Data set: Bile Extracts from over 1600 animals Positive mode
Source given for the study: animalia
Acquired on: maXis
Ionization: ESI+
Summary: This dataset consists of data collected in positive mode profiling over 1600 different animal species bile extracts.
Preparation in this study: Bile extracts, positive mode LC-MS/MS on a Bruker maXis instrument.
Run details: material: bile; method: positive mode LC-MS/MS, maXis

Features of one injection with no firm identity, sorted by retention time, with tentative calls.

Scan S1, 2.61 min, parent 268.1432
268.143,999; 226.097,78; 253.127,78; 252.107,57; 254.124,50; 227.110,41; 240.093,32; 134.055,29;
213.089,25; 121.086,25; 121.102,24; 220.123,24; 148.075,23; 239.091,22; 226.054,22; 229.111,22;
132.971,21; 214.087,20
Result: Ion formula C16H18N3O+; adduct and structure open. This scan alone may not settle the call.

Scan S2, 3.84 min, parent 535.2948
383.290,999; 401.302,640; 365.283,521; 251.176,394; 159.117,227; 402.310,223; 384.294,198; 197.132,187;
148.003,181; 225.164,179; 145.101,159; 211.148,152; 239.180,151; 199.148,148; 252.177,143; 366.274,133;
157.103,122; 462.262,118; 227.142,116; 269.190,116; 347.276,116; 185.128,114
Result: By mass alone: 159.117 C12H15+.

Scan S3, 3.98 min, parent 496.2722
126.020,999; 353.245,836 "C24H33O2+"; 335.236,665 "C24H31O+"; 208.062,544 "C7H14NO4S+"; 229.159,454; 243.174,424 "C17H23O+"; 462.265,396; 337.255,359;
211.147,357 "C16H19+"; 478.259,353 "C26H40NO5S+ (H2O lost)"; 199.142,337; 213.165,290; 227.144,285 "C13H23OS+"; 159.119,284 "C9H19S+"; 225.165,280 "C14H25S+"; 133.100,273 "C10H13+";
157.100,247 "C12H13+"; 354.247,233; 185.131,228 "C14H17+"; 209.132,210 "C16H17+"; 460.255,202; 173.131,189 "C13H17+"
Result: C26H42NO6S+; most likely C26H41NO6S as [M+H]+. No structure assigned. Class: Steroids and steroid derivatives.
Ranked candidates for C26H41NO6S [M+H]+: CC(CCC(=O)NCCS(=O)(=O)O)C1CCC2C3CCC4CC(=O)CCC4(C)C3=CC(O)C12C (in silico): 0.12; CC(CCC(=O)NCCS(=O)(=O)O)C1CCC2C3CC(O)C4=CC(=O)CCC4(C)C3CCC12C (in silico): 0.04; none of these: 0.84

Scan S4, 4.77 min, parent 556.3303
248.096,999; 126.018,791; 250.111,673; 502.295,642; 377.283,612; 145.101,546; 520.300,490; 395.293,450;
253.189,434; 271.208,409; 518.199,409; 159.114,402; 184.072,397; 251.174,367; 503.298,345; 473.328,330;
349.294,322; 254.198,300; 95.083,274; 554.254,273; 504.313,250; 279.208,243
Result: By mass alone: 126.018 C5H4NO3+.

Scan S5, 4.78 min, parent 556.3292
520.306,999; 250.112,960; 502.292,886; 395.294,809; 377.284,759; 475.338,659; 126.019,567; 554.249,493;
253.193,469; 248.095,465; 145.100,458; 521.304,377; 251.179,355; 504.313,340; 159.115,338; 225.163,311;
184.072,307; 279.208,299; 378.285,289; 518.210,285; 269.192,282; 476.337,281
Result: Mass differences fit 2 H2O to 520.306. By mass alone: 159.115 C12H15+, 145.100 C11H13+.

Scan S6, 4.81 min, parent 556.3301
520.309,999; 502.298,976 "C29H44NO4S+ (3 H2O lost)"; 250.110,782 "C10H20NO4S+"; 377.282,715 "C27H37O+"; 395.293,690 "C27H39O2+"; 504.310,679; 126.020,595; 475.339,490 "C29H47O5+ (H3NO2S lost)";
503.299,399; 145.100,376 "C11H13+"; 521.309,369; 253.192,350; 457.326,309 "C29H45O4+ (H5NO3S lost)"; 522.319,284; 279.210,283 "C21H27+"; 251.178,266 "C19H23+";
269.188,253 "C19H25O+"; 159.116,244 "C12H15+"; 379.297,238 "C27H39O+"; 378.286,226; 201.163,196 "C15H21+"; 396.295,184
Result: Ion formula C29H50NO7S+; adduct and structure open. Class: Steroids and steroid derivatives.

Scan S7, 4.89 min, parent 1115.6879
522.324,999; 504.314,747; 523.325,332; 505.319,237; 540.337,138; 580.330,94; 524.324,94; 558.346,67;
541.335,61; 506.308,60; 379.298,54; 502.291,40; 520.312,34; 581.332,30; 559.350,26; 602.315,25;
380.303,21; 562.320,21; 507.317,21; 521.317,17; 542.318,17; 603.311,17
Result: Ion formula C58H103N2O14S2+; adduct and structure open. Some main peaks are unassigned, so the spectrum may be mixed.

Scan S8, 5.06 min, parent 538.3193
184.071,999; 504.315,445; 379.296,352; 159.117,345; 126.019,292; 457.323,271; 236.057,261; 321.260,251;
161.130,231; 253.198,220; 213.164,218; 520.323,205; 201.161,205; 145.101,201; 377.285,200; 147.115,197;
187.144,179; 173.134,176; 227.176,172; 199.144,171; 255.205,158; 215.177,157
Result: By mass alone: 145.101 C11H13+.

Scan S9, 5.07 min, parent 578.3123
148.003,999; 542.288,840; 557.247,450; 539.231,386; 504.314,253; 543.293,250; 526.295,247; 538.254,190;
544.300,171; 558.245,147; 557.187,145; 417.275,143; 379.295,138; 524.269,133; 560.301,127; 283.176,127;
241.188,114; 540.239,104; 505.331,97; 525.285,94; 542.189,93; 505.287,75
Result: C29H49NNaO7S+; most likely C29H49NO7S as [M+Na]+. No structure assigned.

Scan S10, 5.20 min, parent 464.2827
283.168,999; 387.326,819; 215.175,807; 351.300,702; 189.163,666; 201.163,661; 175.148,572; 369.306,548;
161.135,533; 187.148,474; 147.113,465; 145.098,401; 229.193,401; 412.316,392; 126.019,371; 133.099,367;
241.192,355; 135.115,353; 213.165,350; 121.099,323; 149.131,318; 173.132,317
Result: Ion formula C26H42NO4S+; adduct and structure open.

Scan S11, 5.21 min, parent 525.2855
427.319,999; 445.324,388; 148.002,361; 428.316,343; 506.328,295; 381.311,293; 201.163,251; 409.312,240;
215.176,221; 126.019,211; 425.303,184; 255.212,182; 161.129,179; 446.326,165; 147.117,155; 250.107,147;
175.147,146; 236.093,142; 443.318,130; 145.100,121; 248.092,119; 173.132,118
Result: Best ion formula, uncertain: C26H46NaO7S+.

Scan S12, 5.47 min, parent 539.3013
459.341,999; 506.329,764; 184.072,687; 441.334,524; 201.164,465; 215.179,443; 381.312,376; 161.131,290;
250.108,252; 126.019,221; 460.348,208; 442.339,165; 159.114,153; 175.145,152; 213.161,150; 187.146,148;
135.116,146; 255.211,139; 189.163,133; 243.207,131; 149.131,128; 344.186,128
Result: By mass alone: 161.131 C12H17+, 149.131 C11H17+, 135.116 C10H15+, 126.019 C5H4NO3+.

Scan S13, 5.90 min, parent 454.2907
313.271,999 "C19H37O3+"; 314.277,220; 282.278,178 "C18H36NO+"; 184.079,82; 239.232,82; 283.276,79; 283.168,62; 154.995,41;
124.012,38; 98.985,35; 123.116,35; 393.243,34; 245.032,31; 284.170,30; 248.181,29; 257.247,29;
315.234,29; 315.278,29; 95.074,28; 339.237,27; 142.025,27; 121.093,27
Result: Ion formula C21H45NO7P+; adduct and structure open. This scan alone may not settle the call.

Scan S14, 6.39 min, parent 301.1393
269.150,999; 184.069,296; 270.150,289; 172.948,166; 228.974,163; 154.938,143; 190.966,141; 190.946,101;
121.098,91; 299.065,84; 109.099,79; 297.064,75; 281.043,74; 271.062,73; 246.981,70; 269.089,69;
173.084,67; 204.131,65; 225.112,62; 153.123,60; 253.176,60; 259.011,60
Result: Best ion formula, uncertain: C16H22NaO4+. This scan alone may not settle the call.

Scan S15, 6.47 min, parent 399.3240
215.179,999 "C16H23+"; 399.322,891 "C27H43O2+ precursor"; 147.116,862 "C11H15+"; 161.132,787 "C12H17+"; 109.099,690; 175.147,647 "C13H19+"; 189.162,597 "C14H21+"; 201.163,597 "C15H21+";
135.116,579 "C10H15+"; 149.132,571 "C11H17+"; 133.099,545; 95.084,543; 121.099,539; 107.083,490; 119.085,482 "C9H11+"; 159.116,374 "C12H15+";
203.177,363; 257.226,356; 243.210,343 "C18H27+"; 163.147,336 "C12H19+"; 317.247,331; 145.100,328 "C11H13+"
Result: C27H43O2+; most likely C27H46O4 as [M+H-2H2O]+. No structure assigned.
Ranked candidates: 3beta,7beta-Dihydroxy-5beta-cholestan-26-oic acid, CC(CCCC(C)C1CCC2C3C(O)CC4CC(O)CCC4(C)C3CCC12C)C(=O)O as [M+H-2H2O]+: 0.16; 3-hydroxy-5-cholestenoic acid, CC(CCCC(C)C1CCC2C3CC=C4CC(O)CCC4(C)C3CCC12C)C(=O)O as [M+H-H2O]+: 0.16; none of these: 0.68

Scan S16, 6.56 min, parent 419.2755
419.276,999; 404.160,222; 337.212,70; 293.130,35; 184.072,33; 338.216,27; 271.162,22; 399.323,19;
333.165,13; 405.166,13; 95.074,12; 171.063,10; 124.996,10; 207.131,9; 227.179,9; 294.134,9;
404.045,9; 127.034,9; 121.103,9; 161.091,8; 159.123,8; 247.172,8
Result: Best ion formula, uncertain: C23H40NaO5+. Another ion of the same compound would help confirm this.

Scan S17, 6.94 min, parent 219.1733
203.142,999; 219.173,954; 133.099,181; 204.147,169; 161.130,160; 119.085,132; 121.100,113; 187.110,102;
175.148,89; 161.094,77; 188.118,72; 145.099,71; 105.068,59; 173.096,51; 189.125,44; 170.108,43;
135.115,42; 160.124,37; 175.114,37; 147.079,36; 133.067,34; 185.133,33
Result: Candidate ion formulas, none certain: C15H23O+ (score 0.36, explains 45%). By mass alone: 121.100 C9H13+, 119.085 C9H11+.

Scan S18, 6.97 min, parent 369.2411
205.122,999 "C13H17O2+"; 219.174,792 "C15H23O+"; 220.175,142; 313.179,124 "C20H25O3+ (C4H8 lost)"; 369.239,99 "C24H33O3+ precursor"; 206.124,89; 193.118,75; 149.096,61 "C10H13O+";
148.087,54; 177.130,52; 164.019,45; 145.098,44; 163.112,42 "C11H15O+"; 136.020,38; 121.067,38; 205.060,33;
184.071,32; 314.178,28; 173.096,26; 219.104,26; 117.069,23; 143.085,18
Result: Best ion formula, uncertain: C24H33O3+.

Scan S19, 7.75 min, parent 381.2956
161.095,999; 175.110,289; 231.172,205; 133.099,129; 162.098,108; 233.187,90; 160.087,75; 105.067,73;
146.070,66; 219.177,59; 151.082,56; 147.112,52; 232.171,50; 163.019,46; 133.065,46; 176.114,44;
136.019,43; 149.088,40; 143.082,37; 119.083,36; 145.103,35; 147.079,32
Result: Best ion formula, uncertain: C21H42NaO4+. Another ion of the same compound would help confirm this.

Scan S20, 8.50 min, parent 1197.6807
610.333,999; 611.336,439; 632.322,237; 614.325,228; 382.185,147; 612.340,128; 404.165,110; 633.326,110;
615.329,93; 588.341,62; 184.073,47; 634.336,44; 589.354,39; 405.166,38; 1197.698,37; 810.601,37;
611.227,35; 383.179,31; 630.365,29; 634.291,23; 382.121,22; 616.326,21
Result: Best ion formula, uncertain: C66H98N2NaO16+. Some main peaks are unassigned, so the spectrum may be mixed.

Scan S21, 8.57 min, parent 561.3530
501.332,999; 531.341,661 "C33H48NaO4+ (CH2O lost)"; 502.334,319; 532.347,240; 561.354,221 "C34H50NaO5+ precursor"; 503.340,56; 533.348,49; 359.162,18
Result: Best ion formula, uncertain: C34H50NaO5+.

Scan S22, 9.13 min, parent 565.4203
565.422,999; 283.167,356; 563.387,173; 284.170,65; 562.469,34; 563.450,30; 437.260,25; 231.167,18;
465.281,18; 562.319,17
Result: Best ion formula, uncertain: C35H58NaO4+. Another ion of the same compound would help confirm this.
